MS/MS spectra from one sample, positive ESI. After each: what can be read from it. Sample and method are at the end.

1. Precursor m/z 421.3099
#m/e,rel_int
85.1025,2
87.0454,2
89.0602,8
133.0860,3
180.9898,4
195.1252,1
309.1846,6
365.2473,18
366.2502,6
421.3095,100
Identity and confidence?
Losses from the precursor: C4H8 to 365.2473. Low-mass fragments fit 133.0860 C6H13O3+, 89.0602 C4H9O2+. Commonly read as 133.0860 (polyethylene glycol unit), 89.0602 (polyethylene glycol unit), though other structures fit. No confident formula. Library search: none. Retention time: 6.6 min.

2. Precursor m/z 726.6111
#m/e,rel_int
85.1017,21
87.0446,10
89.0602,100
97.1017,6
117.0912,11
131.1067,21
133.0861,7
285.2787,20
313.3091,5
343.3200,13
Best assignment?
Low-mass fragments fit 133.0861 C6H13O3+, 131.1067 C7H15O2+, 117.0912 C6H13O2+, 97.1017 C7H13+, 89.0602 C4H9O2+, 87.0446 C4H7O2+, 85.1017 C6H13+. Commonly read as 89.0602 (polyethylene glycol unit), though other structures fit. No confident formula. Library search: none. Retention time: 6.6 min.

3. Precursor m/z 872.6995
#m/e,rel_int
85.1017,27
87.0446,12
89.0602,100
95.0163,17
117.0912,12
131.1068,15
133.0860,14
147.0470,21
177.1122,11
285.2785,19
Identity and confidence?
Ion C46H98NO13+, likely [M+NH4]+ of C46H94O13; structure open. Likely class: Organooxygen compounds. Retention time: 6.6 min.
Chance of each structure for C46H94O13 [M+NH4]+: 0.08 CCCCCCCCCCCCCCCCOCCOCCOCCOCCOCCOCCOCCOCCOCCOCCOCCOCCOCCCCCC | 0.04 CCCCCCCCCCCCCCCCOCC(C)OCC(C)OCC(C)OCC(C)OCC(C)OCC(C)OCCOCCOCCOCCOCCOCCO (in silico) | 0.88 other
Fragment ions: 85.1017 = C6H13+ | 87.0446 = C4H7O2+ | 117.0912 = C6H13O2+ | 131.1068 = C7H15O2+ | 285.2785 = C18H37O2+

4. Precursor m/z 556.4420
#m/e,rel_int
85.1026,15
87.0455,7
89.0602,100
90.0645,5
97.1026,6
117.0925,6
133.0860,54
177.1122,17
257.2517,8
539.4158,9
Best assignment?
[M+NH4]+ of C28H58O9; a weak lead is Octaethylene glycol monododecyl ether, CCCCCCCCCCCCOCCOCCOCCOCCOCCOCCOCCOCCO or something close to it. Likely class: Organooxygen compounds. Retention time: 6.7 min.
Chance of each structure for C28H58O9 [M+NH4]+: 0.58 Octaethylene glycol monododecyl ether, CCCCCCCCCCCCOCCOCCOCCOCCOCCOCCOCCOCCO | 0.42 other
Fragment ions: 89.0602 = C4H9O2+ | 133.0860 = C6H13O3+ | 177.1122 = C8H17O4+ | 539.4158 = C28H59O9+ (NH3 lost)

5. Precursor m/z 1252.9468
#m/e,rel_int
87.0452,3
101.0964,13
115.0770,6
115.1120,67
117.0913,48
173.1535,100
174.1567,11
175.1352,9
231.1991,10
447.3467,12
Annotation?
Low-mass fragments fit 117.0913 C6H13O2+, 115.1120 C7H15O+, 101.0964 C6H13O+. No confident formula. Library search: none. Retention time: 6.7 min.

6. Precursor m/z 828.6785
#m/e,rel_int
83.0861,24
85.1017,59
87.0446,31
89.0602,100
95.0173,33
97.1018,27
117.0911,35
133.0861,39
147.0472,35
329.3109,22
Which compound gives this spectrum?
Best ion formula, uncertain: C44H94NO12+. A better scan would help confirm this. Retention time: 6.7 min.
Fragment ions: 83.0861 = C6H11+ | 85.1017 = C6H13+ | 87.0446 = C4H7O2+ | 97.1018 = C7H13+ | 117.0911 = C6H13O2+

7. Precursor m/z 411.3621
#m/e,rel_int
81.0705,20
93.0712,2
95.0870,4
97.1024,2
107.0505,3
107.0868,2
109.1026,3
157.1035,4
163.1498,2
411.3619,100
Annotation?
Best ion formula, uncertain: C29H47O+. A better scan would help confirm this. Retention time: 6.8 min.
Chance of each structure for C29H46O [M+H]+: 0.14 Stigmasta-3,5-dien-7-one, CCC(CCC(C)C1CCC2C3C(=O)C=C4C=CCCC4(C)C3CCC12C)C(C)C | 0.05 C=C1C(=O)CC2CCC3(C)C4CCC5(C)C(C(C)CCCC(C)C)CCC5C4CC123 | 0.04 CCC(C=CC(C)C1CCC2C3CC(=O)C4=CCCCC4(C)C3CCC12C)C(C)C | 0.77 other
Fragment ions: 81.0705 = C6H9+ | 411.3619 = C29H47O+ (precursor)

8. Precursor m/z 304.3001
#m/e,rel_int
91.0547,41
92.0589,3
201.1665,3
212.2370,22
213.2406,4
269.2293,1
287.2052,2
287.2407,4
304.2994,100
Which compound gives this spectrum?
[M]+ of C21H38N; a weak lead is Benzododecinium, CCCCCCCCCCCC[N+](C)(C)Cc1ccccc1 or something close to it. Likely class: Benzene and substituted derivatives. A better scan would help confirm this. Retention time: 6.9 min.
Chance of each structure for C21H38N [M]+: 0.54 Benzododecinium, CCCCCCCCCCCC[N+](C)(C)Cc1ccccc1 | 0.46 other
Fragment ions: 91.0547 = C7H7+ | 212.2370 = C14H30N+ (C7H8 lost) | 304.2994 = C21H38N+ (precursor)

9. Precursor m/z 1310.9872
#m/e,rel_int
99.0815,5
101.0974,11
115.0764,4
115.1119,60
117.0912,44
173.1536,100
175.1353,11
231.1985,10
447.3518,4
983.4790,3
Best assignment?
Low-mass fragments fit 173.1536 C10H21O2+, 117.0912 C6H13O2+, 115.1119 C7H15O+. No confident formula. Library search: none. Retention time: 6.9 min.

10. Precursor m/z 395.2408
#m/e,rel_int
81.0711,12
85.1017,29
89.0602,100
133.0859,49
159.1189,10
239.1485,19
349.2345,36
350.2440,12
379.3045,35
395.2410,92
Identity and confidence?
Best ion formula, uncertain: C20H36NaO6+. A better scan would help confirm this. Retention time: 7.0 min.
Fragment ions: 85.1017 = C6H13+ | 89.0602 = C4H9O2+ | 133.0859 = C6H13O3+ | 239.1485 = C10H23O6+ | 349.2345 = C19H34NaO4+ (CH2O2 lost) | 395.2410 = C20H36NaO6+ (precursor)

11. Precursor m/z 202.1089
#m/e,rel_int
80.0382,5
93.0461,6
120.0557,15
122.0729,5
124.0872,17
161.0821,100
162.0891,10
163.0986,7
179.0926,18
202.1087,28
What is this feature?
The ion is C10H12N5+. A better scan would help confirm this. Retention time: 7.1 min.
Fragment ions: 120.0557 = C6H6N3+ (C4H6N2 lost) | 124.0872 = C6H10N3+ (C4H2N2 lost) | 161.0821 = C8H9N4+ (C2H3N lost) | 163.0986 = C8H11N4+ (C2HN lost) | 202.1087 = C10H12N5+ (precursor)

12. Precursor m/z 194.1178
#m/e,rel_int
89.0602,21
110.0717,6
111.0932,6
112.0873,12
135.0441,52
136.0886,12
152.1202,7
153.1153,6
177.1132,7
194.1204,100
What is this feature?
Losses from the precursor: C3H9N to 135.0441. Low-mass fragments fit 89.0602 C4H9O2+. Commonly read as 89.0602 (polyethylene glycol unit), though other structures fit. No confident formula. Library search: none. Retention time: 7.2 min.

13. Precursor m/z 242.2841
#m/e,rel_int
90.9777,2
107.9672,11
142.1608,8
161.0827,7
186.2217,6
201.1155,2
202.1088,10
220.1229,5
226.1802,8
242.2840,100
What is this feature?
The ion is C16H36N+. Retention time: 7.2 min.

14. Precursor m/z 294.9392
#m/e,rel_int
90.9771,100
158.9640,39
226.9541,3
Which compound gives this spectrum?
Reads as inorganic or metal-containing ion. Retention time: 7.2 min.

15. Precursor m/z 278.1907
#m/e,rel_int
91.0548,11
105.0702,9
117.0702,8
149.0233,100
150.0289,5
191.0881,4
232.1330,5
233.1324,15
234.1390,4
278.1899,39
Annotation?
The ion is C20H24N+. Much of the strong signal is not assigned to this ion. Retention time: 7.2 min.

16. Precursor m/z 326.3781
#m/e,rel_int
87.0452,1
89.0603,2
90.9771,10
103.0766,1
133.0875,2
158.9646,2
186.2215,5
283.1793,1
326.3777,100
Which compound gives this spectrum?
Best ion formula, uncertain: C22H48N+. Retention time: 7.3 min.

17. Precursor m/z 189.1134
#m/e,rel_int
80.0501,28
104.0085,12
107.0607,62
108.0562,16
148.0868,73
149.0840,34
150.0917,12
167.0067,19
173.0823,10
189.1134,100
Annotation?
Best ion formula, uncertain: C10H13N4+. Retention time: 7.3 min.
Fragment ions: 80.0501 = C5H6N+ | 107.0607 = C6H7N2+ (C4H6N2 lost) | 108.0562 = C5H6N3+ (C5H7N lost) | 148.0868 = C8H10N3+ (C2H3N lost) | 173.0823 = C9H9N4+ (CH4 lost) | 189.1134 = C10H13N4+ (precursor)

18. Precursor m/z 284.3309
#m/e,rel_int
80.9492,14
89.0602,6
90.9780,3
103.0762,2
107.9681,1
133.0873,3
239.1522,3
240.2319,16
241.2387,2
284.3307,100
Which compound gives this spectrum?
The ion is C19H42N+. A better scan would help confirm this. Retention time: 7.3 min.

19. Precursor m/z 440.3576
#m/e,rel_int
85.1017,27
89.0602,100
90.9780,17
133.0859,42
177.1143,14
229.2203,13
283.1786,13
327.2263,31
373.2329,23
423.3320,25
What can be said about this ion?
Ion C22H50NO7+, likely [M+NH4]+ of C22H46O7; structure open. Likely class: Organooxygen compounds. Retention time: 7.3 min.
Chance of each structure for C22H46O7 [M+NH4]+: 0.32 CCCCCCCCCCOCCOCCOCCOCCOCCOCCO | 0.04 CC(C)CCCCCCCOCCOCCOCCOCCOCCOCCO | 0.64 other
Fragment ions: 85.1017 = C6H13+ | 89.0602 = C4H9O2+ | 133.0859 = C6H13O3+ | 177.1143 = C11H15NO+• | 423.3320 = C22H47O7+ (NH3 lost)

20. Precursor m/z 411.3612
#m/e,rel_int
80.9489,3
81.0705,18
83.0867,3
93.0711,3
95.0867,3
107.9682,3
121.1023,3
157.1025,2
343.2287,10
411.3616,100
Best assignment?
The ion is C29H47O+. A better scan would help confirm this. Retention time: 7.4 min.

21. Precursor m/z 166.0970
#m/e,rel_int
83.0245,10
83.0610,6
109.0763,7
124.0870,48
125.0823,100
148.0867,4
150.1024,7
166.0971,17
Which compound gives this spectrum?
Best ion formula, uncertain: C8H12N3O+. A better scan would help confirm this. Retention time: 7.4 min.

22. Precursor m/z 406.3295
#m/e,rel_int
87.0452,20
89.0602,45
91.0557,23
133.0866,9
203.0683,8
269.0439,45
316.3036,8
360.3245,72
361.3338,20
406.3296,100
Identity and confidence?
Best ion formula, uncertain: C23H45NNaO3+. A better scan would help confirm this. Retention time: 7.4 min.
Fragment ions: 360.3245 = C22H43NNaO+ (CH2O2 lost) | 406.3296 = C23H45NNaO3+ (precursor)

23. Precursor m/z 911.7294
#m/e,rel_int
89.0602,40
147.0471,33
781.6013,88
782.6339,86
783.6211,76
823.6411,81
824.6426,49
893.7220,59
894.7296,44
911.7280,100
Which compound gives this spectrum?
Best ion formula, uncertain: C55H100NaO8+. This ion alone may not settle the call. Retention time: 7.5 min.

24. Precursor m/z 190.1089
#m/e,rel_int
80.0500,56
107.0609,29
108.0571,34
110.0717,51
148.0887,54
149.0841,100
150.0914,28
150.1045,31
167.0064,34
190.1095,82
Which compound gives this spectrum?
The ion is C9H12N5+. A better scan would help confirm this. Retention time: 7.5 min.

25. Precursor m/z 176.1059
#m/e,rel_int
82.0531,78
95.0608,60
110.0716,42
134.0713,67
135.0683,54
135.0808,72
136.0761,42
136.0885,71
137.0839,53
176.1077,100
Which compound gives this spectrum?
Low-mass fragments fit 136.0761 C8H10NO+, 135.0808 C9H11O+, 134.0713 C7H8N3+, 110.0716 C5H8N3+. Commonly read as 136.0761 (tyrosine immonium), 110.0716 (histidine immonium), though other structures fit. No confident formula. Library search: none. Retention time: 7.6 min.

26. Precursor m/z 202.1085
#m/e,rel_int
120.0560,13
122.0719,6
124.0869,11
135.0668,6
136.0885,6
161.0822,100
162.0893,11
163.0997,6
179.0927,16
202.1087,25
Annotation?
Best ion formula, uncertain: C10H12N5+. A better scan would help confirm this. Retention time: 7.6 min.
Fragment ions: 120.0560 = C6H6N3+ (C4H6N2 lost) | 122.0719 = C6H8N3+ (C4H4N2 lost) | 124.0869 = C6H10N3+ (C4H2N2 lost) | 135.0668 = C6H7N4+ (C4H5N lost) | 161.0822 = C8H9N4+ (C2H3N lost) | 162.0893 = C8H10N4+• | 202.1087 = C10H12N5+ (precursor)

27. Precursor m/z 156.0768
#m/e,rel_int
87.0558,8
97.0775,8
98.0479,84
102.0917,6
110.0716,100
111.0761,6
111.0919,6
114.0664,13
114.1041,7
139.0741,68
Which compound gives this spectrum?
Ion C6H10N3O2+, likely [M+H]+ of C6H9N3O2; structure open. Retention time: 7.7 min.
Fragment ions: 87.0558 = C3H7N2O+ (C3H3NO lost) | 110.0716 = C5H8N3+ (CH2O2 lost) | 114.0664 = C4H8N3O+ (C2H2O lost) | 139.0741 = C6H9N3O+•

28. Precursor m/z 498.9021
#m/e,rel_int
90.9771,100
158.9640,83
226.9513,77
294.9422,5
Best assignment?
Likely salt cluster ion: C7H3O10F6Na6+. Retention time: 7.7 min.

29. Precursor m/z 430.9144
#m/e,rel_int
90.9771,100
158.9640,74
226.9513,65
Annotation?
Likely salt cluster ion: C6H6O12Na7+. Retention time: 7.8 min.

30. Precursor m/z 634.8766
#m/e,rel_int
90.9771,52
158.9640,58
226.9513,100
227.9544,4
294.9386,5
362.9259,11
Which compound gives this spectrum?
Reads as inorganic or metal-containing ion. Retention time: 7.8 min.

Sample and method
Listed for the study as a whole: Homo sapiens, environmental samples
Acquired on: Orbitrap (Q-Exactive)
Preparation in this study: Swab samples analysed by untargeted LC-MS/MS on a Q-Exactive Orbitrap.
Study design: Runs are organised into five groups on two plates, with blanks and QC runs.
Material: swab
Accession: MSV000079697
